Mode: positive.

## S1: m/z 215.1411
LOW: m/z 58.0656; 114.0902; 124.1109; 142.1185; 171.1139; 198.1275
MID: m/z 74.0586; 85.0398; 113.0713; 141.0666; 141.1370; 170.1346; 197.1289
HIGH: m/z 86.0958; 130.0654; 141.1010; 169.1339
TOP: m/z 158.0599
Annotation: C10H19N2O3+; most likely C10H18N2O3 as [M+H]+. No structure assigned. Retention time: 72 s.
Ranked candidates for C10H18N2O3 [M+H]+: CC(C)CC1NC(=O)C(C(C)O)NC1=O (7%); CC(C)CC1NC(C(C)C(=O)O)NC1=O (4%); 3-butan-2-yl-6-(1-hydroxyethyl)piperazine-2,5-dione, CCC(C)C1NC(=O)C(C(C)O)NC1=O (in silico) (3%); something else (86%)

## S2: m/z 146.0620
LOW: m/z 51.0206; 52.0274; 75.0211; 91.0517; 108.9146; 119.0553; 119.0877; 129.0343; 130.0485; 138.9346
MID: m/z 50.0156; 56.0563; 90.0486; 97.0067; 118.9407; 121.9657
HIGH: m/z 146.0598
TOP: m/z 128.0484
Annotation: Ion formula probably C9H8NO+. Retention time: 170 s.

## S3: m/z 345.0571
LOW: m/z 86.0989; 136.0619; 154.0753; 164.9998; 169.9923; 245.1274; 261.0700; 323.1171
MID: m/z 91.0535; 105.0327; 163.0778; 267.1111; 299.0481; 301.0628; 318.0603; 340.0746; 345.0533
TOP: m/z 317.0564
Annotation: Ion formula probably C16H13N2O5S+. Retention time: 183 s.

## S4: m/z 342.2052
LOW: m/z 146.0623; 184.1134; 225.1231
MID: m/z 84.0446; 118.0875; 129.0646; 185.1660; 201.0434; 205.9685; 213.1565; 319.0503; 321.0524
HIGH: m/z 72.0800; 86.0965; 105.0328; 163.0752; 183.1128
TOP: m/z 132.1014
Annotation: Ion formula probably C16H28N3O5+. Retention time: 133 s.

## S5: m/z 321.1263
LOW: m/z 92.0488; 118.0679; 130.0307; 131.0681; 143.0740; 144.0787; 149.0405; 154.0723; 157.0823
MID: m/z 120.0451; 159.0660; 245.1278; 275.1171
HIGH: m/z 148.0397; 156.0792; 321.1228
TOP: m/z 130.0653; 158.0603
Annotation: C19H17N2O3+; most likely C19H16N2O3 as [M+H]+. No structure assigned. Retention time: 165 s.

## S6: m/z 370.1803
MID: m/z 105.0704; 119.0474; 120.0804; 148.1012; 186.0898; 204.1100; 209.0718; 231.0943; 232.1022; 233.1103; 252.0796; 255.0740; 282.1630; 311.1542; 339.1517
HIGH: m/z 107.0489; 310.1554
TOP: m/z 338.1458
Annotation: Ion formula probably C20H24N3O4+. Retention time: 269 s.

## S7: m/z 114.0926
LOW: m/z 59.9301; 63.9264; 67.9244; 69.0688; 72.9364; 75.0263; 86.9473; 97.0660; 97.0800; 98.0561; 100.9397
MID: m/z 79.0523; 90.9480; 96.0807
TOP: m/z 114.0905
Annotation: C6H12NO+; most likely C6H11NO as [M+H]+. No structure assigned. Retention time: 106 s.

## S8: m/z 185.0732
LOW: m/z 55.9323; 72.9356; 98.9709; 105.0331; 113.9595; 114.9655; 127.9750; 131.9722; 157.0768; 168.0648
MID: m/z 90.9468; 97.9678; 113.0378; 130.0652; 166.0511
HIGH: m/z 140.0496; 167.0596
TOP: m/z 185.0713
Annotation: Ion formula probably C11H9N2O+. Retention time: 255 s.

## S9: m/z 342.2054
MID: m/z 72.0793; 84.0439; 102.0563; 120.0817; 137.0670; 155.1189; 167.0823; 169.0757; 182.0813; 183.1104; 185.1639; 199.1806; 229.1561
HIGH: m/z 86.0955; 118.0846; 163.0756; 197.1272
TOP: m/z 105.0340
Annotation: C16H28N3O5+; most likely C16H27N3O5 as [M+H]+. No structure assigned. This scan alone may not settle the call. Retention time: 124 s.

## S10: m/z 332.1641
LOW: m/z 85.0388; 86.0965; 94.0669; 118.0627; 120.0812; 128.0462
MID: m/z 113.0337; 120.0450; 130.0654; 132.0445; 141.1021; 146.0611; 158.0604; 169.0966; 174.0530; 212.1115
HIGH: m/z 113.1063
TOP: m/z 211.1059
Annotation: Ion formula probably C17H22N3O4+. Retention time: 213 s.

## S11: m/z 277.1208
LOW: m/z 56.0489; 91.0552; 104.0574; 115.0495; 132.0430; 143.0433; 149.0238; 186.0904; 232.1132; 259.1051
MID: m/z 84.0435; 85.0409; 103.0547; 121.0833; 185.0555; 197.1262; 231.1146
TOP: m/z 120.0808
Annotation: Tentatively 3-(5-benzyl-3,6-dioxopiperazin-2-yl)propanoic acid, O=C(O)CCC1NC(=O)C(Cc2ccccc2)NC1=O or a related isomer (C14H16N2O4, [M+H]+). Retention time: 84 s.
Ranked candidates for C14H16N2O4 [M+H]+: 3-(5-benzyl-3,6-dioxopiperazin-2-yl)propanoic acid, O=C(O)CCC1NC(=O)C(Cc2ccccc2)NC1=O (63%); something else (37%)

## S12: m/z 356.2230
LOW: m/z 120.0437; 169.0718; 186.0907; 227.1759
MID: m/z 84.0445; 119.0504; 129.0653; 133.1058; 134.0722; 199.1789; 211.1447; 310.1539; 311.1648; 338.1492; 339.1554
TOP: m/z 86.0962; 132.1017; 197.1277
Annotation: Ion formula probably C17H30N3O5+. This scan alone may not settle the call. Retention time: 167 s.

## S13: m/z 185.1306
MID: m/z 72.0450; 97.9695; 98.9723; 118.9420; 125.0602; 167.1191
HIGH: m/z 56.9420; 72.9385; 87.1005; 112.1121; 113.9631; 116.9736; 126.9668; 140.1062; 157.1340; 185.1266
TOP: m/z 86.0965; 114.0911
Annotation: C9H17N2O2+; most likely C9H16N2O2 as [M+H]+. No structure assigned. Much of the strong signal is not assigned to this ion. Retention time: 93 s.

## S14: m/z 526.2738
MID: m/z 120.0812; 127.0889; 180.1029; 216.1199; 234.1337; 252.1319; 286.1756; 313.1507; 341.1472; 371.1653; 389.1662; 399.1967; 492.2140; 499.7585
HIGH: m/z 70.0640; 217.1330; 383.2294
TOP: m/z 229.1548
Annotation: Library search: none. Formula: undetermined. Low-mass fragments fit 120.0812 C8H10N+, 70.0640 C4H8N+. Possible markers: 70.0640 (proline immonium). Retention time: 220 s.

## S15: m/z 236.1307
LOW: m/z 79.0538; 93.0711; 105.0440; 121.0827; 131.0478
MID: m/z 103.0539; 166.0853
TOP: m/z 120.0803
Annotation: [M+H]+ of C13H17NO3; best candidate, uncertain: Phe-C4:0, CCCC(=O)NC(Cc1ccccc1)C(=O)O. Retention time: 216 s.
Ranked candidates for C13H17NO3 [M+H]+: Phe-C4:0, CCCC(=O)NC(Cc1ccccc1)C(=O)O (56%); 2-(2-methylpropanoylamino)-3-phenylpropanoic acid, CC(C)C(=O)NC(Cc1ccccc1)C(=O)O (6%); something else (38%)

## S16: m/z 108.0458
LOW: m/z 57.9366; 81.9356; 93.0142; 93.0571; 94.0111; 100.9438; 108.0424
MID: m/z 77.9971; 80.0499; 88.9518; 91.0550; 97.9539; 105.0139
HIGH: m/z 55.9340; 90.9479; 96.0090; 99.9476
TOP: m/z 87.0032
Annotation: Ion formula C6H6NO+; adduct and structure open. May be an in-source fragment. Much of the strong signal is not assigned to this ion. Retention time: 120 s.

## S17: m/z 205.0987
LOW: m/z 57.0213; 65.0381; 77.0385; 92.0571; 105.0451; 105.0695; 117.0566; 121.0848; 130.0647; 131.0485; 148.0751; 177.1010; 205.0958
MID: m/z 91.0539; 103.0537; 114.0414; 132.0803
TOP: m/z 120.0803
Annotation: Tentatively O=C1CNC(=O)C(Cc2ccccc2)N1 or a related isomer (C11H12N2O2, [M+H]+). Retention time: 89 s.
Ranked candidates for C11H12N2O2 [M+H]+: O=C1CNC(=O)C(Cc2ccccc2)N1 (55%); something else (45%)

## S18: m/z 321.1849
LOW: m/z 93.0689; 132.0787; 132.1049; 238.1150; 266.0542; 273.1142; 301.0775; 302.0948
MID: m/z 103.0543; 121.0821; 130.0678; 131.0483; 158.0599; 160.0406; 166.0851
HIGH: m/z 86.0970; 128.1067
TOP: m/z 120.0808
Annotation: C17H25N2O4+; most likely C17H24N2O4 as [M+H]+. No structure assigned. Class: Carboxylic acids and derivatives. Retention time: 220 s.
Ranked candidates for C17H24N2O4 [M+H]+: CC(=O)NC(Cc1ccccc1)C(=O)NC(CC(C)C)C(=O)O (18%); CC(=O)NC(CC(C)C)C(=O)NC(Cc1ccccc1)C(=O)O (16%); 2-[[(2S)-2-acetamido-3-phenylpropanoyl]amino]hexanoic acid, CCCCC(NC(=O)C(Cc1ccccc1)NC(C)=O)C(=O)O (6%); something else (60%)

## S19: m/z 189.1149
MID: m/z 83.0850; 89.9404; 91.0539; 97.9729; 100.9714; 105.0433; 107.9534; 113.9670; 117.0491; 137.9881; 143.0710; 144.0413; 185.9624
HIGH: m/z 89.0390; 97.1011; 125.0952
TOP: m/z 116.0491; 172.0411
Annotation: Ion formula probably C9H17O4+. This scan alone may not settle the call. Much of the strong signal is not assigned to this ion. Retention time: 171 s.

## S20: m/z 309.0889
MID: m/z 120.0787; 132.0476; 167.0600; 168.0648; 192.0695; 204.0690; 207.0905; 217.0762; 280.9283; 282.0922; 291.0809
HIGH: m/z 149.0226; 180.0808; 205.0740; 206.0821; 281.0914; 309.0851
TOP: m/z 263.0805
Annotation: C17H13N2O4+; most likely C17H12N2O4 as [M+H]+. No structure assigned. Retention time: 274 s.
Ranked candidates for C17H12N2O4 [M+H]+: Flazin, O=C(O)c1cc2c([nH]c3ccccc32)c(-c2ccc(CO)o2)n1 (49%); something else (51%)

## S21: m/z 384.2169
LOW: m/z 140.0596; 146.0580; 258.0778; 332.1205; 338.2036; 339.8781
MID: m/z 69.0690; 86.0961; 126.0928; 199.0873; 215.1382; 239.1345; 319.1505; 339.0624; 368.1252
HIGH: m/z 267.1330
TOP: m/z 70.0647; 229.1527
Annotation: Ion formula probably C18H30N3O6+. Retention time: 229 s.

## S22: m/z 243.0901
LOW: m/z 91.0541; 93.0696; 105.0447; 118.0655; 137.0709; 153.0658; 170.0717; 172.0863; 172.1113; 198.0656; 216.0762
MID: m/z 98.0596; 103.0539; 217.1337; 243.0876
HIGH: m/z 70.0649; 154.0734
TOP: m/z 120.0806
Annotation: C12H11N4O2+; most likely C12H10N4O2 as [M+H]+. No structure assigned. Retention time: 188 s.

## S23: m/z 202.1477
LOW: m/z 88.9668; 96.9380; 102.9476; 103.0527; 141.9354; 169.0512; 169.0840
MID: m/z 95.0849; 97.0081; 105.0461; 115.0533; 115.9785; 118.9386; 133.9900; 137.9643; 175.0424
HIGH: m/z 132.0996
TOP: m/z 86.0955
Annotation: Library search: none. Formula: undetermined. Retention time: 196 s.

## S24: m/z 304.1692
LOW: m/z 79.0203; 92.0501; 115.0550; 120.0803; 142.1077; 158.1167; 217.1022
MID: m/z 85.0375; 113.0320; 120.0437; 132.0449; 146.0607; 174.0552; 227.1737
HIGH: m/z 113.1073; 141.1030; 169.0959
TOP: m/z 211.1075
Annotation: C16H22N3O3+; most likely C16H21N3O3 as [M+H]+. No structure assigned. Retention time: 234 s.
Ranked candidates for C16H21N3O3 [M+H]+: CC(C)CC1NC(=O)C(CC(=O)Nc2ccccc2)NC1=O (in silico) (16%); something else (84%)

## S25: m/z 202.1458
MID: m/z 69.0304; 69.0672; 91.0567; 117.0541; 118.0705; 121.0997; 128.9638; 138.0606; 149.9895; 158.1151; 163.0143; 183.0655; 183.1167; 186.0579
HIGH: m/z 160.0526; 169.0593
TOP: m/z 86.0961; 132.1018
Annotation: C10H20NO3+; most likely C10H19NO3 as [M+H]+. No structure assigned. Much of the strong signal is not assigned to this ion. Retention time: 183 s.

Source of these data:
Acquired on: Xevo G2 Q-Tof
Sample: run type: medium control; treatment: alanine
Title: Stachybotrys at
